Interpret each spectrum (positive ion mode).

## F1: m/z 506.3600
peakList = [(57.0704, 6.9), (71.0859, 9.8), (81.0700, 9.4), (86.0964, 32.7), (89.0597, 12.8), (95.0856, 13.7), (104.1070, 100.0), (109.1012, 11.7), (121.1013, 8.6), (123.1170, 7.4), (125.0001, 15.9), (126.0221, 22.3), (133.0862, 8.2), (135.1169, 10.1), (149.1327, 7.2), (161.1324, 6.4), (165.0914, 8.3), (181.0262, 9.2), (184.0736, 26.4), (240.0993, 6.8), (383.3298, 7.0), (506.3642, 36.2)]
Likely the lipid LPC O-18:2 (C26H52NO6P, [M+H]+). Confidence 0.74. RT 5.4 min.
Annotated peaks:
  m/z 506.3642 C26H53NO6P+ (precursor)
  m/z 240.0993 C8H19NO5P+
  m/z 184.0736 C5H15NO4P+
  m/z 181.0262 C5H10O5P+
  m/z 165.0914 C10H13O2+
  m/z 161.1324 C12H17+
  m/z 149.1327 C11H17+
  m/z 135.1169 C10H15+
  m/z 125.0001 C2H6O4P+
  m/z 123.1170 C9H15+
  m/z 121.1013 C9H13+
  m/z 109.1012 C8H13+
  m/z 104.1070 C5H14NO+
  m/z 95.0856 C7H11+
  m/z 86.0964 C5H12N+
  m/z 81.0700 C6H9+
  m/z 71.0859 C5H11+
  m/z 57.0704 C4H9+

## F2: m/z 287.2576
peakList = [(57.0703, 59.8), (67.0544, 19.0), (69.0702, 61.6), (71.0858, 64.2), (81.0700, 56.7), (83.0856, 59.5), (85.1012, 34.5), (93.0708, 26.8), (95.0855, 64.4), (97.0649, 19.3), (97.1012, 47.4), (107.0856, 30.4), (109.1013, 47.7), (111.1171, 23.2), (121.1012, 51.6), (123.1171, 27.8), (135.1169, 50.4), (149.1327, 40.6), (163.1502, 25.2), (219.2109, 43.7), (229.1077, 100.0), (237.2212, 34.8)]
Ion C17H35O3+, likely [M+H]+ of C17H34O3; structure open. Likely class: Fatty Acyls. Confidence 0.97. RT 5.6 min.
Structure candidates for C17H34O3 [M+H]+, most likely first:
  methyl 10-hydroxyhexadecanoate, CCCCCCC(O)CCCCCCCCC(=O)OC 5%
  methyl 9-hydroxyhexadecanoate, CCCCCCCC(O)CCCCCCCC(=O)OC 5%
  Methyl 16-hydroxyhexadecanoate, COC(=O)CCCCCCCCCCCCCCCO 4%
  methyl 8-hydroxyhexadecanoate, CCCCCCCCC(O)CCCCCCC(=O)OC 3%
  methyl 7-hydroxyhexadecanoate, CCCCCCCCCC(O)CCCCCC(=O)OC 3%
  other 80%
Annotated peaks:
  m/z 237.2212 C16H29O+
  m/z 219.2109 C16H27+
  m/z 149.1327 C11H17+
  m/z 135.1169 C10H15+
  m/z 123.1171 C9H15+
  m/z 121.1012 C9H13+
  m/z 111.1171 C8H15+
  m/z 109.1013 C8H13+
  m/z 107.0856 C8H11+
  m/z 97.1012 C7H13+
  m/z 97.0649 C6H9O+
  m/z 95.0855 C7H11+
  m/z 93.0708 C7H9+
  m/z 85.1012 C6H13+
  m/z 83.0856 C6H11+
  m/z 81.0700 C6H9+
  m/z 71.0858 C5H11+
  m/z 69.0702 C5H9+
  m/z 67.0544 C5H7+
  m/z 57.0703 C4H9+

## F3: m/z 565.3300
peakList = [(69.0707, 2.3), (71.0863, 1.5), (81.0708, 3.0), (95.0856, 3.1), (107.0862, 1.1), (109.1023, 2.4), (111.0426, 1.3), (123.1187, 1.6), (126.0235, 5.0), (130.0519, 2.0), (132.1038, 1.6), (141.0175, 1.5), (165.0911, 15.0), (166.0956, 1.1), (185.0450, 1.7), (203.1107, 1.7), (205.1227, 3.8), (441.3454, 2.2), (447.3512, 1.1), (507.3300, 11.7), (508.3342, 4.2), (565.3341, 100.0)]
Tentatively CCCCCCCCCc1ccc(OCCOCCOCCOCCOCCOCCOCC(=O)O)cc1 or a related isomer (C29H50O9, [M+Na]+). Another ion of the same compound would help confirm this. Confidence 0.50. RT 5.5 min.
Annotated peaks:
  m/z 565.3341 C29H50NaO9+ (precursor)
  m/z 205.1227 C13H17O2+
  m/z 185.0450 C8H9O5+
  m/z 165.0911 C10H13O2+
  m/z 141.0175 C6H5O4+
  m/z 111.0426 C4H8NaO2+
  m/z 109.1023 C8H13+
  m/z 107.0862 C8H11+
  m/z 95.0856 C7H11+
  m/z 81.0708 C6H9+
  m/z 71.0863 C5H11+
  m/z 69.0707 C5H9+

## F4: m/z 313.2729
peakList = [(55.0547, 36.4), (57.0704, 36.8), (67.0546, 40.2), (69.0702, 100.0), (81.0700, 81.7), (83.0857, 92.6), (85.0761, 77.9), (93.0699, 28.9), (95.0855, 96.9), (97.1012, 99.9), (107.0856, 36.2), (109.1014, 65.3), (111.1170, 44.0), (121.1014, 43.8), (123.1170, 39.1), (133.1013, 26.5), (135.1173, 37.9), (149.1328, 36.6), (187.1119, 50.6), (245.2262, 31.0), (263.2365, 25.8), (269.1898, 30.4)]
Ion C19H37O3+, likely [M+H]+ of C19H36O3; structure open. Likely class: Fatty Acyls. Confidence 0.76. RT 5.6 min.
Annotated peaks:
  m/z 263.2365 C18H31O+
  m/z 245.2262 C18H29+
  m/z 149.1328 C11H17+
  m/z 135.1173 C10H15+
  m/z 133.1013 C10H13+
  m/z 123.1170 C9H15+
  m/z 121.1014 C9H13+
  m/z 111.1170 C8H15+
  m/z 109.1014 C8H13+
  m/z 107.0856 C8H11+
  m/z 97.1012 C7H13+
  m/z 95.0855 C7H11+
  m/z 93.0699 C7H9+
  m/z 83.0857 C6H11+
  m/z 81.0700 C6H9+
  m/z 69.0702 C5H9+
  m/z 67.0546 C5H7+
  m/z 57.0704 C4H9+
  m/z 55.0547 C4H7+

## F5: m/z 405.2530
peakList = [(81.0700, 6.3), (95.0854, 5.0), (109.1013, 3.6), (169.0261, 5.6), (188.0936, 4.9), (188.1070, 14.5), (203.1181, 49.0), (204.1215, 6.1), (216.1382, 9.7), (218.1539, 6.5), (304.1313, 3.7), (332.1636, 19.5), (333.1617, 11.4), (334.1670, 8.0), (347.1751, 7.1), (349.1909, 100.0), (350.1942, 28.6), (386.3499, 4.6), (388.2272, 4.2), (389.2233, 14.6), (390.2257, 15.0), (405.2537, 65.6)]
Ion C26H33N2O2+, likely [M+H]+ of C26H32N2O2; structure open. A better scan would help confirm this. Confidence 0.72. RT 5.5 min.
Annotated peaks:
  m/z 405.2537 C26H33N2O2+ (precursor)
  m/z 389.2233 C25H29N2O2+
  m/z 388.2272 C26H30NO2+
  m/z 349.1909 C22H25N2O2+
  m/z 347.1751 C22H23N2O2+
  m/z 333.1617 C21H21N2O2+
  m/z 332.1636 C22H22NO2+
  m/z 218.1539 C14H20NO+
  m/z 216.1382 C14H18NO+
  m/z 203.1181 C12H15N2O+
  m/z 188.1070 C12H14NO+
  m/z 95.0854 C7H11+
  m/z 81.0700 C6H9+

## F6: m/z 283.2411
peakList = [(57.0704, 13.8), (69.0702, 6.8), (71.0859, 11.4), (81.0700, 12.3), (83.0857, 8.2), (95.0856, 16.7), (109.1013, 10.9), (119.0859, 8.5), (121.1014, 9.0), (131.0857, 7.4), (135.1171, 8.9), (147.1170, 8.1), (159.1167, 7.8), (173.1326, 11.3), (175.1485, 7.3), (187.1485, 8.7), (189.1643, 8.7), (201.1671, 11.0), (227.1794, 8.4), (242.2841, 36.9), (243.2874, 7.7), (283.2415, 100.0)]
Composition C21H31+; not identified further. Another ion of the same compound would help confirm this. Confidence 0.93. RT 5.3 min.
Annotated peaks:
  m/z 283.2415 C21H31+ (precursor)
  m/z 227.1794 C17H23+
  m/z 189.1643 C14H21+
  m/z 187.1485 C14H19+
  m/z 175.1485 C13H19+
  m/z 173.1326 C13H17+
  m/z 159.1167 C12H15+
  m/z 147.1170 C11H15+
  m/z 135.1171 C10H15+
  m/z 131.0857 C10H11+
  m/z 121.1014 C9H13+
  m/z 119.0859 C9H11+
  m/z 109.1013 C8H13+
  m/z 95.0856 C7H11+
  m/z 83.0857 C6H11+
  m/z 81.0700 C6H9+
  m/z 71.0859 C5H11+
  m/z 69.0702 C5H9+
  m/z 57.0704 C4H9+

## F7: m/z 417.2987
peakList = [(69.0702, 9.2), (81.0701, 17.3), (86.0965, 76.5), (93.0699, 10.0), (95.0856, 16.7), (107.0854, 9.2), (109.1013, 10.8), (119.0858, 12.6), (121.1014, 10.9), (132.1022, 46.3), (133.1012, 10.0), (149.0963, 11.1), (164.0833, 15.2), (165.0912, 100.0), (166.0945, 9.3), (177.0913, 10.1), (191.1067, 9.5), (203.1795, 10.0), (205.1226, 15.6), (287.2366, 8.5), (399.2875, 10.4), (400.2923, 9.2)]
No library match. Formula candidates: C21H41N2O6+, score 0.16. Neutral losses: H2O to 399.2875. Low-mass fragments fit 133.1012 C10H13+, 121.1014 C9H13+, 119.0858 C9H11+, 109.1013 C8H13+, 107.0854 C8H11+, 95.0856 C7H11+, 93.0699 C7H9+, 86.0965 C5H12N+, 81.0701 C6H9+, 69.0702 C5H9+. Commonly read as 86.0965 (leucine or isoleucine immonium), though other structures fit. RT 5.7 min.

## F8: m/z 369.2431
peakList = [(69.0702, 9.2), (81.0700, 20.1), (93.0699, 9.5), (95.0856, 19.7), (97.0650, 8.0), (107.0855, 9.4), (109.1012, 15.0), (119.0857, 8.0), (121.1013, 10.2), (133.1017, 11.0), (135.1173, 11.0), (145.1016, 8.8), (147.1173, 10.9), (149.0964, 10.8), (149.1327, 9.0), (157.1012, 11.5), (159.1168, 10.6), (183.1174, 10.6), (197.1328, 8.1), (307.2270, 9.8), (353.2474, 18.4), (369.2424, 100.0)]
Ion formula probably C24H33O3+. Confidence 0.74. RT 5.2 min.
Annotated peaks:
  m/z 369.2424 C24H33O3+ (precursor)
  m/z 197.1328 C15H17+
  m/z 183.1174 C14H15+
  m/z 159.1168 C12H15+
  m/z 157.1012 C12H13+
  m/z 149.1327 C11H17+
  m/z 149.0964 C10H13O+
  m/z 147.1173 C11H15+
  m/z 145.1016 C11H13+
  m/z 135.1173 C10H15+
  m/z 133.1017 C10H13+
  m/z 121.1013 C9H13+
  m/z 119.0857 C9H11+
  m/z 109.1012 C8H13+
  m/z 107.0855 C8H11+
  m/z 97.0650 C6H9O+
  m/z 95.0856 C7H11+
  m/z 93.0699 C7H9+
  m/z 81.0700 C6H9+
  m/z 69.0702 C5H9+

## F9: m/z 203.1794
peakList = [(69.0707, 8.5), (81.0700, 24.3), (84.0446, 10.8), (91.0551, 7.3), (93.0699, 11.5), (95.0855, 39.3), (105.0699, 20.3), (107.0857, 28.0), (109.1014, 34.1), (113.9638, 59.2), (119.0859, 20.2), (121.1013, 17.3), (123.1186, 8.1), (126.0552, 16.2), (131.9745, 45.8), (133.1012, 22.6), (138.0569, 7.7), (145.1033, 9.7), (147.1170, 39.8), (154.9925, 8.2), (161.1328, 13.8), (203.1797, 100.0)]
Composition C15H23+; not identified further. Confidence 1.00. RT 5.3 min.
Annotated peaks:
  m/z 203.1797 C15H23+ (precursor)
  m/z 161.1328 C12H17+
  m/z 147.1170 C11H15+
  m/z 133.1012 C10H13+
  m/z 121.1013 C9H13+
  m/z 119.0859 C9H11+
  m/z 109.1014 C8H13+
  m/z 107.0857 C8H11+
  m/z 105.0699 C8H9+
  m/z 95.0855 C7H11+
  m/z 93.0699 C7H9+
  m/z 91.0551 C7H7+
  m/z 81.0700 C6H9+
  m/z 69.0707 C5H9+

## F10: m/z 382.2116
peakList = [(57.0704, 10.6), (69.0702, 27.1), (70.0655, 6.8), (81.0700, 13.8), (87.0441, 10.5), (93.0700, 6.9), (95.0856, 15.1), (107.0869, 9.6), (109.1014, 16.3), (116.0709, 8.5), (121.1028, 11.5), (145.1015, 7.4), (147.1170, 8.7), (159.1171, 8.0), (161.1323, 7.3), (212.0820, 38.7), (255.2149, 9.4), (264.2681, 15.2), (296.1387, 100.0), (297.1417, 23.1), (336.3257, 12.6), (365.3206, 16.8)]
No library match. Formula candidates: C22H28N3O3+, score 0.41. Low-mass fragments fit 161.1323 C12H17+, 159.1171 C12H15+, 147.1170 C11H15+, 145.1015 C11H13+, 116.0709 C5H10NO2+, 109.1014 C8H13+, 95.0856 C7H11+, 93.0700 C7H9+, 87.0441 C4H7O2+, 81.0700 C6H9+, 70.0655 C4H8N+, 69.0702 C5H9+, 57.0704 C4H9+. RT 5.3 min.

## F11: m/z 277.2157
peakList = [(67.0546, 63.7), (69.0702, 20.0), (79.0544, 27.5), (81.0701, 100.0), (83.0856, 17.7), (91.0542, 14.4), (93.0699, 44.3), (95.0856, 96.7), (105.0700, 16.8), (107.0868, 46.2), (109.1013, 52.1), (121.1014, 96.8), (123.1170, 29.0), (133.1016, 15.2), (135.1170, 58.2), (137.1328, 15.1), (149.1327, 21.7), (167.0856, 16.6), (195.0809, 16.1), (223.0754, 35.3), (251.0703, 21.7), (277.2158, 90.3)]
Ion formula probably C16H30NaO2+. Another ion of the same compound would help confirm this. Confidence 0.90. RT 5.2 min.
Annotated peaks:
  m/z 277.2158 C16H30NaO2+ (precursor)
  m/z 149.1327 C11H17+
  m/z 137.1328 C10H17+
  m/z 135.1170 C10H15+
  m/z 133.1016 C10H13+
  m/z 123.1170 C9H15+
  m/z 121.1014 C9H13+
  m/z 109.1013 C8H13+
  m/z 105.0700 C8H9+
  m/z 95.0856 C7H11+
  m/z 93.0699 C7H9+
  m/z 91.0542 C7H7+
  m/z 83.0856 C6H11+
  m/z 81.0701 C6H9+
  m/z 79.0544 C6H7+
  m/z 69.0702 C5H9+
  m/z 67.0546 C5H7+

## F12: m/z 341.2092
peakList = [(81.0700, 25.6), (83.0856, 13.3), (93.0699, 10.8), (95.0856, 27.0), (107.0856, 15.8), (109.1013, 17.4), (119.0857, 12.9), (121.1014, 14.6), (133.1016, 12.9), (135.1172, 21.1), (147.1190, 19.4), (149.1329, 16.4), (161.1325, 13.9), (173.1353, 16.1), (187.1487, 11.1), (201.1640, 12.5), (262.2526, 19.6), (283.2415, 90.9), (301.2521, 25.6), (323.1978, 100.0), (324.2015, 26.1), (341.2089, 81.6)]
Ion C20H30NaO3+, likely [M+Na]+ of C20H30O3; structure open. A better scan would help confirm this. Confidence 0.82. RT 5.2 min.
Structure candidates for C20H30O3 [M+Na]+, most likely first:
  12-Hydroxyabietic acid, CC(C)C1=CC2=CCC3C(C)(C(=O)O)CCCC3(C)C2CC1O 5%
  (Ent-7alpha)-7-Hydroxy-8(14),15-pimaradien-19-oic acid, C=CC1(C)C=C2C(O)CC3C(C)(C(=O)O)CCCC3(C)C2CC1 5%
  other 90%
Annotated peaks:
  m/z 341.2089 C20H30NaO3+ (precursor)
  m/z 323.1978 C20H28NaO2+
  m/z 201.1640 C15H21+
  m/z 187.1487 C14H19+
  m/z 161.1325 C12H17+
  m/z 149.1329 C11H17+
  m/z 135.1172 C10H15+
  m/z 133.1016 C10H13+
  m/z 121.1014 C9H13+
  m/z 119.0857 C9H11+
  m/z 109.1013 C8H13+
  m/z 107.0856 C8H11+
  m/z 95.0856 C7H11+
  m/z 93.0699 C7H9+
  m/z 83.0856 C6H11+
  m/z 81.0700 C6H9+

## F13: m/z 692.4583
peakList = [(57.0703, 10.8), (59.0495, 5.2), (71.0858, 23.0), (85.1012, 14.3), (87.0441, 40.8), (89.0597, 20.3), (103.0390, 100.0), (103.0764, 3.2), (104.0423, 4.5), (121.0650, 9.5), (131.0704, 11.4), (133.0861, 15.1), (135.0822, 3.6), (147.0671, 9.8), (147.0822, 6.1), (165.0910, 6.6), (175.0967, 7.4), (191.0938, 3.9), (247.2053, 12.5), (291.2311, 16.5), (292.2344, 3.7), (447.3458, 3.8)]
Tentatively CCCCCCCCCc1ccc(OCCOCCOCCOCCOCCOCCOCCOCCOCCOCC(=O)O)cc1 or a related isomer (C35H62O12, [M+NH4]+). Confidence 0.53. RT 5.4 min.
Structure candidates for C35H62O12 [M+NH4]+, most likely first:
  CCCCCCCCCc1ccc(OCCOCCOCCOCCOCCOCCOCCOCCOCCOCC(=O)O)cc1 42%
  CCC(C)CCC(CC)c1ccc(OCCOCCOCCOCCOCCOCCOCCOCCOCCOCC(=O)O)cc1 6%
  other 52%
Annotated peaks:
  m/z 291.2311 C19H31O2+
  m/z 247.2053 C17H27O+
  m/z 175.0967 C8H15O4+
  m/z 165.0910 C10H13O2+
  m/z 133.0861 C6H13O3+
  m/z 131.0704 C6H11O3+
  m/z 121.0650 C8H9O+
  m/z 103.0390 C4H7O3+
  m/z 89.0597 C4H9O2+
  m/z 87.0441 C4H7O2+
  m/z 85.1012 C6H13+
  m/z 71.0858 C5H11+
  m/z 59.0495 C3H7O+
  m/z 57.0703 C4H9+

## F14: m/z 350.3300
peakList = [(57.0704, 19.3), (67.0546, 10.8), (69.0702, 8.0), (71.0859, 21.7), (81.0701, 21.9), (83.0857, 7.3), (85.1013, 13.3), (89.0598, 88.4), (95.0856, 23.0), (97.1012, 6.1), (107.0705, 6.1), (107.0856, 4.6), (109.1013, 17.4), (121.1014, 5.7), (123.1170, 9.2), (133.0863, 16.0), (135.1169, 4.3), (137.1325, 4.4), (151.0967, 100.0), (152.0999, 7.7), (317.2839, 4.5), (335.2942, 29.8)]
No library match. Formula: undetermined. Low-mass fragments fit 123.1170 C9H15+, 121.1014 C9H13+, 109.1013 C8H13+, 107.0705 C4H11O3+, 97.1012 C7H13+, 95.0856 C7H11+, 89.0598 C4H9O2+, 85.1013 C6H13+, 83.0857 C6H11+, 81.0701 C6H9+, 71.0859 C5H11+, 69.0702 C5H9+, 67.0546 C5H7+, 57.0704 C4H9+. Commonly read as 89.0598 (polyethylene glycol unit), though other structures fit. RT 5.6 min.

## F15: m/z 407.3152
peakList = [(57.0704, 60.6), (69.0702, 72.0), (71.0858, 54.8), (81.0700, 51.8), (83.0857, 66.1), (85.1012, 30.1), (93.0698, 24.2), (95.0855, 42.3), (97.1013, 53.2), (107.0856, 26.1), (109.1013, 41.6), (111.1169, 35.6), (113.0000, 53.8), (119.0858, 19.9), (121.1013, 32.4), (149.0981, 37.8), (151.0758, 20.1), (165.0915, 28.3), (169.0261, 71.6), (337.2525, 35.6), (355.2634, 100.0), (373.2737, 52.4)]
Likely Methyl Deoxycholate, COC(=O)CCC(C)C1CCC2C3CCC4CC(O)CCC4(C)C3CC(O)C12C or a close isomer (C25H42O4, [M+H]+). Likely class: Steroids and steroid derivatives. A better scan would help confirm this. Confidence 0.77. RT 5.4 min.
Structure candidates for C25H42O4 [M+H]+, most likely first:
  Methyl Deoxycholate, COC(=O)CCC(C)C1CCC2C3CCC4CC(O)CCC4(C)C3CC(O)C12C 35%
  COC(=O)CCC(C)C1CCC2C3C(O)CC4CC(O)CCC4(C)C3CCC12C 11%
  COC(=O)CCC(C)C1CCC2C3CC(O)C4CC(O)CCC4(C)C3CCC12C 4%
  COC(=O)CCC(C)C1CCC2C3CCC4CC(O)CC(O)C4(C)C3CCC12C 3%
  COC(=O)CCC(C)C1CCC2C3C(O)CC4CCCCC4(C)C3CC(O)C12C 3%
  other 44%
Annotated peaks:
  m/z 373.2737 C24H37O3+
  m/z 355.2634 C24H35O2+
  m/z 337.2525 C24H33O+
  m/z 165.0915 C10H13O2+
  m/z 151.0758 C9H11O2+
  m/z 121.1013 C9H13+
  m/z 119.0858 C9H11+
  m/z 111.1169 C8H15+
  m/z 109.1013 C8H13+
  m/z 107.0856 C8H11+
  m/z 97.1013 C7H13+
  m/z 95.0855 C7H11+
  m/z 93.0698 C7H9+
  m/z 85.1012 C6H13+
  m/z 83.0857 C6H11+
  m/z 81.0700 C6H9+
  m/z 71.0858 C5H11+
  m/z 69.0702 C5H9+
  m/z 57.0704 C4H9+

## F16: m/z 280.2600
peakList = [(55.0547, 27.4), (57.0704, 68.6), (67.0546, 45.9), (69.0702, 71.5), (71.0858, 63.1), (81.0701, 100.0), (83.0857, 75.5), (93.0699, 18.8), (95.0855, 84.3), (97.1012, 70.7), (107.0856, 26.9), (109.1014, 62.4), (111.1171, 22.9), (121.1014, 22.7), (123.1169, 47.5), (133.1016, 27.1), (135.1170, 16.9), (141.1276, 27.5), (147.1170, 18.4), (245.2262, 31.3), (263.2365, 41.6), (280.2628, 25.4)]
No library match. Formula: undetermined. Low-mass fragments fit 71.0858 C5H11+, 69.0702 C5H9+, 67.0546 C5H7+, 57.0704 C4H9+, 55.0547 C4H7+. RT 5.6 min.

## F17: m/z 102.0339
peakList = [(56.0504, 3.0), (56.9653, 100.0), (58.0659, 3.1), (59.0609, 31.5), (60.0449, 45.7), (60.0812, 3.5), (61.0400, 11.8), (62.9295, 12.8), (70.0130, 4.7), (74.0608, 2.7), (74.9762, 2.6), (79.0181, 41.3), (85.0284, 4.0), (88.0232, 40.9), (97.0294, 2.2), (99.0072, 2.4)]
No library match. Formula: undetermined. RT 5.2 min.

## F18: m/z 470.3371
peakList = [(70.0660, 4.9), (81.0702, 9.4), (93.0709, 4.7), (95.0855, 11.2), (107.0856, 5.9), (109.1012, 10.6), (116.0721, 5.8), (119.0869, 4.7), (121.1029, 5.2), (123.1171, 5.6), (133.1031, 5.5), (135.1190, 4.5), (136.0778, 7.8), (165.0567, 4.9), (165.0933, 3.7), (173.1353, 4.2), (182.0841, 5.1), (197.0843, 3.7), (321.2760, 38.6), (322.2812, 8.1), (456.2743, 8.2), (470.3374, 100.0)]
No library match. Formula: undetermined. Low-mass fragments fit 123.1171 C9H15+, 109.1012 C8H13+, 107.0856 C8H11+, 95.0855 C7H11+, 93.0709 C7H9+, 81.0702 C6H9+, 70.0660 C4H8N+. RT 5.7 min.

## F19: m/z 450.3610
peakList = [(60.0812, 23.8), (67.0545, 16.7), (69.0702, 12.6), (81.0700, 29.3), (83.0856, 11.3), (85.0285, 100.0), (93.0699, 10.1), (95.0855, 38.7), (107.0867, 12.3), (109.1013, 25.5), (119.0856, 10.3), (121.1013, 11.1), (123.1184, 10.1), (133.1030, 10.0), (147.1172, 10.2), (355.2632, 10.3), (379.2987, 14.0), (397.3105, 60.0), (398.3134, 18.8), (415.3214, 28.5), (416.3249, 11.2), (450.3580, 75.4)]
Ion C27H48NO4+, likely [M]+ of C27H48NO4; structure open. Likely class: Fatty Acyls. Confidence 0.78. RT 5.3 min.
Annotated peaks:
  m/z 450.3580 C27H48NO4+ (precursor)
  m/z 415.3214 C27H43O3+
  m/z 397.3105 C27H41O2+
  m/z 379.2987 C27H39O+
  m/z 355.2632 C24H35O2+
  m/z 147.1172 C11H15+
  m/z 121.1013 C9H13+
  m/z 119.0856 C9H11+
  m/z 109.1013 C8H13+
  m/z 107.0867 C8H11+
  m/z 95.0855 C7H11+
  m/z 93.0699 C7H9+
  m/z 85.0285 C4H5O2+
  m/z 83.0856 C6H11+
  m/z 81.0700 C6H9+
  m/z 69.0702 C5H9+
  m/z 67.0545 C5H7+
  m/z 60.0812 C3H10N+

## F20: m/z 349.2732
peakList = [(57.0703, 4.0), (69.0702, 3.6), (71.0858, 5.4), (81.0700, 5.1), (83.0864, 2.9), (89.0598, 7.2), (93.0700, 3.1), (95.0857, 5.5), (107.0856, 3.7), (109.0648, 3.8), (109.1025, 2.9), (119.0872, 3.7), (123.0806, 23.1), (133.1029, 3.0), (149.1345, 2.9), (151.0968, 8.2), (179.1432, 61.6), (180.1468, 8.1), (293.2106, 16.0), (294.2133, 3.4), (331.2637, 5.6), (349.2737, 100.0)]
Ion formula probably C22H37O3+. Confidence 0.77. RT 5.7 min.
Structure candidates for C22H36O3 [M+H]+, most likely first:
  CCCC=Cc1oc(CCCCCCCCCCC(=O)O)c(C)c1C 9%
  12,15-Epoxy-13,14-dimethyleicosa-10,12,14-trienoic acid, CCCCCc1oc(C=CCCCCCCCCC(=O)O)c(C)c1C 7%
  other 84%
Annotated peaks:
  m/z 349.2737 C22H37O3+ (precursor)
  m/z 331.2637 C22H35O2+
  m/z 293.2106 C18H29O3+
  m/z 179.1432 C12H19O+
  m/z 123.0806 C8H11O+
  m/z 109.1025 C8H13+
  m/z 109.0648 C7H9O+
  m/z 107.0856 C8H11+
  m/z 95.0857 C7H11+
  m/z 93.0700 C7H9+
  m/z 83.0864 C6H11+
  m/z 81.0700 C6H9+
  m/z 71.0858 C5H11+
  m/z 69.0702 C5H9+
  m/z 57.0703 C4H9+

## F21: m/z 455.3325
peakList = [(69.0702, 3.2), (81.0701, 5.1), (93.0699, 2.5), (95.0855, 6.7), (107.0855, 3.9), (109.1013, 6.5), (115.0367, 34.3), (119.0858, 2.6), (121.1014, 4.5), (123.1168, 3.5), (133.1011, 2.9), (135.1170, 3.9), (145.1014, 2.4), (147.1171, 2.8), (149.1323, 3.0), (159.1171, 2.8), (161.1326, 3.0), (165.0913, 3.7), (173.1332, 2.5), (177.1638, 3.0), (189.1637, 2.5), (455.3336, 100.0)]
Ion formula probably C24H48NaO6+. A better scan would help confirm this. Confidence 0.72. RT 5.5 min.
Annotated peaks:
  m/z 455.3336 C24H48NaO6+ (precursor)
  m/z 189.1637 C14H21+
  m/z 177.1638 C13H21+
  m/z 173.1332 C13H17+
  m/z 165.0913 C10H13O2+
  m/z 161.1326 C12H17+
  m/z 159.1171 C12H15+
  m/z 149.1323 C11H17+
  m/z 147.1171 C11H15+
  m/z 145.1014 C11H13+
  m/z 135.1170 C10H15+
  m/z 133.1011 C10H13+
  m/z 123.1168 C9H15+
  m/z 121.1014 C9H13+
  m/z 119.0858 C9H11+
  m/z 115.0367 C3H8NaO3+
  m/z 109.1013 C8H13+
  m/z 107.0855 C8H11+
  m/z 95.0855 C7H11+
  m/z 93.0699 C7H9+
  m/z 81.0701 C6H9+
  m/z 69.0702 C5H9+

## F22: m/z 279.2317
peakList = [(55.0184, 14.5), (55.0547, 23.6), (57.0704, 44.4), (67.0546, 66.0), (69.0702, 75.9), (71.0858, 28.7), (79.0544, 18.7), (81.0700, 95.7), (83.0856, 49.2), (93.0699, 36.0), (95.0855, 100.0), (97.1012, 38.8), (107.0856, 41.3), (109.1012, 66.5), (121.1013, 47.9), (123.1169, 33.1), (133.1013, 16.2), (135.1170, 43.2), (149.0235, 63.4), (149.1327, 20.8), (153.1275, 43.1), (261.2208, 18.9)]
Composition C18H31O2+; not identified further. Likely class: Fatty Acyls. A better scan would help confirm this. Confidence 0.97. RT 5.5 min.
Annotated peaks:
  m/z 261.2208 C18H29O+
  m/z 153.1275 C10H17O+
  m/z 149.1327 C11H17+
  m/z 135.1170 C10H15+
  m/z 133.1013 C10H13+
  m/z 123.1169 C9H15+
  m/z 121.1013 C9H13+
  m/z 109.1012 C8H13+
  m/z 107.0856 C8H11+
  m/z 97.1012 C7H13+
  m/z 95.0855 C7H11+
  m/z 93.0699 C7H9+
  m/z 83.0856 C6H11+
  m/z 81.0700 C6H9+
  m/z 79.0544 C6H7+
  m/z 71.0858 C5H11+
  m/z 69.0702 C5H9+
  m/z 67.0546 C5H7+
  m/z 57.0704 C4H9+
  m/z 55.0547 C4H7+
  m/z 55.0184 C3H3O+

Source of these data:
Sample origin: Mus musculus
Mass spectrometer: Q Exactive
Preparation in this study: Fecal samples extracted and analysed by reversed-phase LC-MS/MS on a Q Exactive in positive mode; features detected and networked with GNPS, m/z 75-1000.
Material: feces
Genotype: Ldlr knockout
Health: healthy
Medium: high-fat diet
Time: age 10.5 weeks
Treatment: air (control)
Method: RPLC positive mode Q Exactive
Study: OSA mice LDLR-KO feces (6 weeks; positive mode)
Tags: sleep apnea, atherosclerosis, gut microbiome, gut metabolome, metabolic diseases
